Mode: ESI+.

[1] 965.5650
965.5710/1000 "C45H77N10O13+ (precursor)";
507.3284/456;
463.3022/453;
445.2921/265;
551.3545/221;
401.2655/204;
124.9998/166;
508.3318/159;
464.3059/128;
419.2762/119;
569.2859/118;
89.0602/108;
489.3178/103;
133.0859/91;
446.3044/77;
169.0256/72 "C6H5N2O4+";
552.3588/72;
525.2596/71;
85.1025/69;
543.2702/54;
146.9836/53;
613.3087/52;
402.2694/50;
323.0918/47;
117.0924/43;
131.0717/34;
481.2436/33;
420.2863/32 "C23H38N3O4+";
948.6919/32;
87.0451/30 "C4H7O2+";
947.6873/29;
499.2463/24;
184.0747/24;
357.2445/18;
570.2926/17;
949.6791/17
Interpretation: Ion formula probably C45H77N10O13+. The call may need more than this one scan. Retention time: 5.6 min.
Structure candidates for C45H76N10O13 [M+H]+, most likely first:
  0.23 CCC(C)C(N)C(=O)N1CCCC1C(=O)N1CCCC1C(=O)NC(CC(C)C)C(=O)NC(C(=O)NC(CCC(N)=O)C(=O)NC(C(=O)N1CCCC1C(=O)NC(C(=O)O)C(C)C)C(C)O)C(C)O
  0.77 other

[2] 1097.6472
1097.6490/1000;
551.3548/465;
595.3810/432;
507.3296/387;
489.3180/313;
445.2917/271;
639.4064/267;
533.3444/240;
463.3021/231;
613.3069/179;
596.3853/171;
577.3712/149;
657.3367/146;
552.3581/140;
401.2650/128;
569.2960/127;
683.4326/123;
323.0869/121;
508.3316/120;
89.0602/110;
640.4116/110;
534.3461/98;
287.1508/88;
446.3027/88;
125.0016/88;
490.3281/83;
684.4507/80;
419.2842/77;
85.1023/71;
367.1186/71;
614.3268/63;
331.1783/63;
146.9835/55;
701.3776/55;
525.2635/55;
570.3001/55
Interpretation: By mass alone: 89.0602 C4H9O2+. Commonly read as 89.0602 (polyethylene glycol unit), though other structures fit. Retention time: 5.6 min.

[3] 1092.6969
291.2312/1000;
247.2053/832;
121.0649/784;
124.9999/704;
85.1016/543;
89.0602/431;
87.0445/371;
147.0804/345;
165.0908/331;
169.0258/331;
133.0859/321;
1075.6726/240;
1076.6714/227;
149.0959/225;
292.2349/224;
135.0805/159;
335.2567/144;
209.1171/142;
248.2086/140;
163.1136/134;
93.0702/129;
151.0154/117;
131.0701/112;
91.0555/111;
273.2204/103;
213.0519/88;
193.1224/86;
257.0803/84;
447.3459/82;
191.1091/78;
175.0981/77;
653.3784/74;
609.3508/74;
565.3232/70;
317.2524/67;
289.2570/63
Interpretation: Losses from the precursor: NH3 to 1075.6726. By mass alone: 135.0805 C9H11O+, 121.0649 C8H9O+, 93.0702 C7H9+, 89.0602 C4H9O2+, 87.0445 C4H7O2+, 85.1016 C6H13+. Commonly read as 89.0602 (polyethylene glycol unit), though other structures fit. Retention time: 5.6 min.

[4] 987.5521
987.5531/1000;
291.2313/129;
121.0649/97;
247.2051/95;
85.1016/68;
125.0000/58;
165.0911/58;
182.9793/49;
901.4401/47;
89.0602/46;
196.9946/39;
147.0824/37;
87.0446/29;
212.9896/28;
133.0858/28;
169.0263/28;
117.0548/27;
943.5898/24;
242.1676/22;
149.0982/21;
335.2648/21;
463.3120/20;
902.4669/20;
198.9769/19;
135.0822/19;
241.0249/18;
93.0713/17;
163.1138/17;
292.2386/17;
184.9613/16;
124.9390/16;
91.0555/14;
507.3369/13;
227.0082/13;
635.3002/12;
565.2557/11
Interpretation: By mass alone: 121.0649 C8H9O+, 117.0548 C5H9O3+, 89.0602 C4H9O2+, 87.0446 C4H7O2+, 85.1016 C6H13+. Commonly read as 89.0602 (polyethylene glycol unit), though other structures fit. Retention time: 5.7 min.

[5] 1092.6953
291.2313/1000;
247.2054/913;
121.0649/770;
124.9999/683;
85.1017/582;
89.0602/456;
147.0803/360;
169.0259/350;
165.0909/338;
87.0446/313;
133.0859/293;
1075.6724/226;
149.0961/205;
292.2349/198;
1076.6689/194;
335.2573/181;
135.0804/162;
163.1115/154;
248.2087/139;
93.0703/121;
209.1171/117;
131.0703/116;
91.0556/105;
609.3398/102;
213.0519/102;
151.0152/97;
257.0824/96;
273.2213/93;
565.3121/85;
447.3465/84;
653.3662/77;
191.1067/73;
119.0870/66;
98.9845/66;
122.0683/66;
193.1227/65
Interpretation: Losses from the precursor: NH3 to 1075.6724. By mass alone: 133.0859 C6H13O3+, 131.0703 C6H11O3+, 121.0649 C8H9O+, 93.0703 C7H9+, 89.0602 C4H9O2+, 87.0446 C4H7O2+, 85.1017 C6H13+. Commonly read as 133.0859 (polyethylene glycol unit), 89.0602 (polyethylene glycol unit), though other structures fit. Retention time: 5.7 min.

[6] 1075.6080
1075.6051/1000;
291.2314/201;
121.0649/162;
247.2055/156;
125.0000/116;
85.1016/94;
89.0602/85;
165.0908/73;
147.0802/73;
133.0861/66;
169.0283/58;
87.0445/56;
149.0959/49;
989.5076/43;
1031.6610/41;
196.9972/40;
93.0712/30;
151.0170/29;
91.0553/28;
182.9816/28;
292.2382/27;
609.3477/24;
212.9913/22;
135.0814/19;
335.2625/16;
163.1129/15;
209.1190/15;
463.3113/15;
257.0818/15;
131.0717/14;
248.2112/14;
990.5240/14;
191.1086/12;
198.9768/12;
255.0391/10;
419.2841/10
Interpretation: By mass alone: 135.0814 C9H11O+, 133.0861 C6H13O3+, 121.0649 C8H9O+, 89.0602 C4H9O2+, 87.0445 C4H7O2+, 85.1016 C6H13+. Commonly read as 133.0861 (polyethylene glycol unit), 89.0602 (polyethylene glycol unit), though other structures fit. Retention time: 5.6 min.

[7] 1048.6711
291.2314/1000;
247.2053/826 "C17H27O+";
121.0649/773 "C8H9O+";
85.1017/596 "C6H13+";
124.9999/593 "C2H6O4P+";
89.0602/424;
147.0802/352 "C10H11O+";
87.0445/336 "C4H7O2+";
165.0908/311 "C10H13O2+";
169.0258/300 "C4H10O5P+";
133.0859/285;
1031.6400/283;
1032.6458/234;
292.2345/226;
149.0959/205 "C10H13O+";
335.2577/176 "C21H35O3+";
163.1116/150 "C11H15O+";
248.2088/136;
93.0704/135 "C7H9+";
135.0806/125 "C9H11O+";
209.1170/123 "C12H17O3+";
91.0547/121 "C7H7+";
609.3392/115 "C29H54O11P+";
565.3104/103;
213.0519/94 "C6H14O6P+";
131.0703/84 "C6H11O3+";
151.0152/84 "C4H8O4P+";
273.2213/82 "C19H29O+";
395.1464/76 "C16H28O9P+";
447.3450/73;
191.1067/71 "C12H15O2+";
257.0823/68 "C15H13O4+";
119.0495/68 "C8H7O+";
289.2570/67;
122.0683/64;
119.0854/64 "C9H11+"
Interpretation: Likely formula C54H95O16P ([M+NH4]+, ion C54H99NO16P+). Retention time: 5.6 min.
Structure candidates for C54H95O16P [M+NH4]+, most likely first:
  0.11 CCCCCCCCCc1ccc(OCCOCCOCCOCCOCCOCCOP(=O)(O)OCCOCCOCCOCCOCCOCCOc2ccc(CCCCCCCCC)cc2)cc1 (in silico)
  0.08 CCCCCCCCCc1ccccc1OCCOCCOCCOCCOCCOCCOP(=O)(O)OCCOCCOCCOCCOCCOCCOc1ccccc1CCCCCCCCC
  0.06 CCC(C)CCC(CC)c1ccc(OCCOCCOCCOCCOCCOCCOP(=O)(O)OCCOCCOCCOCCOCCOCCOc2ccc(C(CC)CCC(C)CC)cc2)cc1
  0.75 other

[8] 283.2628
83.0860/1000 "C6H11+";
97.1015/940 "C7H13+ loss of C11H22O2";
95.0859/914 "C7H11+ loss of C11H24O2";
81.0704/806 "C6H9+";
135.1167/806 "C10H15+ loss of C8H20O2";
247.2417/794 "C18H31+ loss of 2 H2O";
121.1013/729 "C9H13+ loss of C9H22O2";
149.1323/708 "C11H17+ loss of C7H18O2";
109.1014/656 "C8H13+ loss of C10H22O2";
85.1016/589 "C6H13+ loss of C12H22O2";
107.0857/502 "C8H11+ loss of C10H24O2";
283.2626/498 "C18H35O2+ (precursor)";
163.1479/479;
265.2521/461;
139.1116/441 "C9H15O+ loss of C9H20O";
93.0703/412 "C7H9+ loss of C11H26O2";
97.0652/398 "C6H9O+ loss of C12H26O";
125.0961/361 "C8H13O+ loss of C10H22O";
111.0807/360 "C7H11O+ loss of C11H24O";
111.1170/340 "C8H15+ loss of C10H20O2";
153.1272/327 "C10H17O+ loss of C8H18O";
177.1637/319;
123.1169/307 "C9H15+ loss of C9H20O2";
167.1428/232 "C11H19O+ loss of C7H16O";
191.1792/231;
181.1585/184 "C12H21O+ loss of C6H14O";
248.2449/178;
115.0756/164 "C6H11O2+ loss of C12H24";
137.1324/158 "C10H17+ loss of C8H18O2";
79.0548/154 "C6H7+";
85.0653/145 "C5H9O+ loss of C13H26O";
129.0909/136 "C7H13O2+ loss of C11H22";
195.1741/136 "C13H23O+ loss of C5H12O";
266.2556/132;
151.1482/129 "C11H19+ loss of C7H16O2";
136.1200/112
Interpretation: Likely formula C18H34O2 ([M+H]+, ion C18H35O2+). Class: Fatty Acyls. Retention time: 5.7 min.

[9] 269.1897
269.1894/1000 "C19H25O+ (precursor)";
95.0859/204 "C7H11+ loss of C12H14O";
81.0704/155 "C6H9+ loss of C13H16O";
109.1014/139 "C8H13+ loss of C11H12O";
97.1015/120 "C7H13+ loss of C12H12O";
83.0860/112 "C6H11+ loss of C13H14O";
213.1270/82 "C15H17O+ loss of C4H8";
227.1424/79;
159.1166/75 "C12H15+ loss of C7H10O";
253.1942/72;
135.1167/67 "C10H15+ loss of C9H10O";
123.1168/66 "C9H15+ loss of C10H10O";
141.0545/65;
121.1012/61 "C9H13+ loss of C10H12O";
254.1657/60;
85.0652/56 "C5H9O+ loss of C14H16";
107.0858/49 "C8H11+ loss of C11H14O";
137.1323/49 "C10H17+ loss of C9H8O";
93.0703/48 "C7H9+ loss of C12H16O";
149.1325/48 "C11H17+ loss of C8H8O";
233.2262/47;
97.0650/47 "C6H9O+ loss of C13H16";
173.1320/45 "C13H17+ loss of C6H8O";
85.1017/43 "C6H13+ loss of C13H12O";
111.1169/41 "C8H15+ loss of C11H10O";
171.0801/38 "C12H11O+ loss of C7H14";
113.0597/35;
147.1168/35 "C11H15+ loss of C8H10O";
163.1478/35 "C12H19+ loss of C7H6O";
111.0808/33 "C7H11O+ loss of C12H14";
211.1484/32 "C16H19+ loss of C3H6O";
187.1115/30 "C13H15O+ loss of C6H10";
133.1009/29 "C10H13+ loss of C9H12O";
228.2321/29;
99.0817/28 "C6H11O+ loss of C13H14";
185.1322/26 "C14H17+ loss of C5H8O"
Interpretation: Ion formula probably C19H25O+. Retention time: 5.5 min.

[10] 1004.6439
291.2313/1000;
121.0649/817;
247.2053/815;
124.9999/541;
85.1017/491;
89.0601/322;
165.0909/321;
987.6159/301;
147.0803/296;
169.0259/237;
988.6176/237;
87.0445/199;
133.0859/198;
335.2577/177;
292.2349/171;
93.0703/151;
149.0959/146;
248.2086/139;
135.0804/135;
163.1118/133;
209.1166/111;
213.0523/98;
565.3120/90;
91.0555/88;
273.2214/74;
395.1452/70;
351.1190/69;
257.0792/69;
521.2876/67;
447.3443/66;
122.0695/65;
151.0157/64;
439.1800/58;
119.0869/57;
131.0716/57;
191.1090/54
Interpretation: By mass alone: 163.1118 C11H15O+, 133.0859 C6H13O3+, 121.0649 C8H9O+, 93.0703 C7H9+, 89.0601 C4H9O2+, 87.0445 C4H7O2+, 85.1017 C6H13+. Commonly read as 133.0859 (polyethylene glycol unit), 89.0601 (polyethylene glycol unit), though other structures fit. Retention time: 5.6 min.

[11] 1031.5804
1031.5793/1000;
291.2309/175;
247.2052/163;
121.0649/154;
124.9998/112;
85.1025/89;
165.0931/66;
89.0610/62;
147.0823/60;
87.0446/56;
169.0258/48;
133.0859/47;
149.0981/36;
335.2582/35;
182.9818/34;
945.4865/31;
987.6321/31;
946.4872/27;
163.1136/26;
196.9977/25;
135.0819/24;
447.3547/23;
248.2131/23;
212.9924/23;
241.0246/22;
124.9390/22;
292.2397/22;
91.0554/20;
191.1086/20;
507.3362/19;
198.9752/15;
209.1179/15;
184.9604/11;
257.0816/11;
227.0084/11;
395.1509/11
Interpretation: By mass alone: 133.0859 C6H13O3+, 121.0649 C8H9O+, 87.0446 C4H7O2+. Commonly read as 133.0859 (polyethylene glycol unit), though other structures fit. Retention time: 5.6 min.

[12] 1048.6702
291.2314/1000;
247.2053/876 "C17H27O+";
121.0649/858 "C8H9O+";
124.9999/679 "C2H6O4P+";
85.1017/645 "C6H13+";
89.0602/418;
165.0909/357 "C10H13O2+";
147.0803/357 "C10H11O+";
169.0259/324 "C4H10O5P+";
87.0445/285 "C4H7O2+";
133.0859/266;
1031.6418/236 "C54H96O16P+ loss of NH3";
292.2347/198;
135.0804/196 "C9H11O+";
149.0959/194 "C10H13O+";
1032.6459/173;
335.2576/163 "C21H35O3+";
248.2086/161;
163.1115/146 "C11H15O+";
93.0703/136 "C7H9+";
209.1170/113 "C12H17O3+";
91.0546/109 "C7H7+";
191.1064/91 "C12H15O2+";
213.0519/90 "C6H14O6P+";
565.3126/86;
609.3387/84;
447.3469/80 "C28H47O4+";
122.0683/80;
257.0782/79 "C8H18O7P+";
151.0155/73 "C4H8O4P+";
131.0703/71 "C6H11O3+";
273.2205/66;
119.0492/66 "C8H7O+";
351.1200/61 "C14H24O8P+";
119.0856/60 "C9H11+";
395.1463/58 "C16H28O9P+"
Interpretation: Likely formula C54H95O16P ([M+NH4]+, ion C54H99NO16P+). Retention time: 5.7 min.
Structure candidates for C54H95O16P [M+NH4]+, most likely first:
  0.11 CCCCCCCCCc1ccc(OCCOCCOCCOCCOCCOCCOP(=O)(O)OCCOCCOCCOCCOCCOCCOc2ccc(CCCCCCCCC)cc2)cc1 (in silico)
  0.08 CCCCCCCCCc1ccccc1OCCOCCOCCOCCOCCOCCOP(=O)(O)OCCOCCOCCOCCOCCOCCOc1ccccc1CCCCCCCCC
  0.06 CCC(C)CCC(CC)c1ccc(OCCOCCOCCOCCOCCOCCOP(=O)(O)OCCOCCOCCOCCOCCOCCOc2ccc(C(CC)CCC(C)CC)cc2)cc1
  0.75 other

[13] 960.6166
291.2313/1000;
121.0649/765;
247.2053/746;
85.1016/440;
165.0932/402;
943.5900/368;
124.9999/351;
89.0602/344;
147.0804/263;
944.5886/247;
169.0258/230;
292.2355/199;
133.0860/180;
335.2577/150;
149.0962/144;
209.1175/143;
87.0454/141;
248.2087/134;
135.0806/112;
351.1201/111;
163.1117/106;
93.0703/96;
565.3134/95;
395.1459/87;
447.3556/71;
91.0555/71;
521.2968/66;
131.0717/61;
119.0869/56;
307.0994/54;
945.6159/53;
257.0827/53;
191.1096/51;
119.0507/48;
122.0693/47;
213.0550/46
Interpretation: By mass alone: 149.0962 C10H13O+, 135.0806 C9H11O+, 133.0860 C6H13O3+, 121.0649 C8H9O+, 93.0703 C7H9+, 89.0602 C4H9O2+, 85.1016 C6H13+. Commonly read as 133.0860 (polyethylene glycol unit), 89.0602 (polyethylene glycol unit), though other structures fit. Retention time: 5.6 min.

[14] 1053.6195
1053.6233/1000 "C54H95NaO16P+ (precursor)";
551.3548/421;
595.3810/323 "C31H56NaO9+";
507.3289/315;
489.3183/263;
463.3022/235 "C34H39O+";
445.2918/215;
533.3440/145;
639.4072/137 "C33H60NaO10+";
401.2651/130;
552.3581/122;
613.3123/110 "C29H51NaO10P+";
124.9998/104;
419.2758/95 "C32H35+";
508.3321/95;
596.3845/94;
569.2824/93;
657.3369/81;
490.3214/81;
89.0602/77;
464.3037/76;
323.0859/69;
577.3728/64;
525.2604/62;
640.4083/61;
446.2973/61;
287.1466/59 "C12H24NaO6+";
367.1191/53 "C21H19O6+";
85.1025/53;
169.0265/52;
133.0858/48;
146.9835/43;
534.3574/42;
402.2762/39;
701.3772/38;
614.3244/36
Interpretation: Likely formula C54H95O16P ([M+Na]+, ion C54H95NaO16P+). Another ion of the same compound would help confirm this. Retention time: 5.6 min.

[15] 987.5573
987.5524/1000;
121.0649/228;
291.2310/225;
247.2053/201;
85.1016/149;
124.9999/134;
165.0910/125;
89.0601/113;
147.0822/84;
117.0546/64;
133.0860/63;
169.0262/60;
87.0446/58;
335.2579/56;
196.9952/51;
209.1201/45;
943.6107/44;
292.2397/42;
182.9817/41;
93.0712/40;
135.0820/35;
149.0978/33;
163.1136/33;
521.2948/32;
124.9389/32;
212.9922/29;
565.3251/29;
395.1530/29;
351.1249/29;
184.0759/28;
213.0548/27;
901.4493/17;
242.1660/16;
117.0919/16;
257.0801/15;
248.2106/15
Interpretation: By mass alone: 133.0860 C6H13O3+, 121.0649 C8H9O+, 117.0919 C6H13O2+, 117.0546 C5H9O3+, 89.0601 C4H9O2+, 87.0446 C4H7O2+, 85.1016 C6H13+. Commonly read as 133.0860 (polyethylene glycol unit), 89.0601 (polyethylene glycol unit), though other structures fit. Retention time: 5.6 min.

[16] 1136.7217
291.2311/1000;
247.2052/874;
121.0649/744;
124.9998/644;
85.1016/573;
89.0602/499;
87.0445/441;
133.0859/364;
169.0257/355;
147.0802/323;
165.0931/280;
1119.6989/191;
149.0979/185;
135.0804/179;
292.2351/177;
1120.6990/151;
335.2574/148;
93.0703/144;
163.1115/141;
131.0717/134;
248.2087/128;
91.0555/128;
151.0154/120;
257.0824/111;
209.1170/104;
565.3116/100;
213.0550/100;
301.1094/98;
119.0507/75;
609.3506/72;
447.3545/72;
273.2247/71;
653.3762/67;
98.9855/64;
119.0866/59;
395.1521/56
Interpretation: Losses from the precursor: NH3 to 1119.6989. By mass alone: 121.0649 C8H9O+, 93.0703 C7H9+, 89.0602 C4H9O2+, 87.0445 C4H7O2+, 85.1016 C6H13+. Commonly read as 89.0602 (polyethylene glycol unit), though other structures fit. Retention time: 5.6 min.

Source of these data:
Listed for the study as a whole: Homo sapiens, environmental samples
Mass spectrometer: Orbitrap (Q-Exactive)
Study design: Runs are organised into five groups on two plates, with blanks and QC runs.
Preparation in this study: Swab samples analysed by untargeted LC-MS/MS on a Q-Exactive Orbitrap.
Material: swab
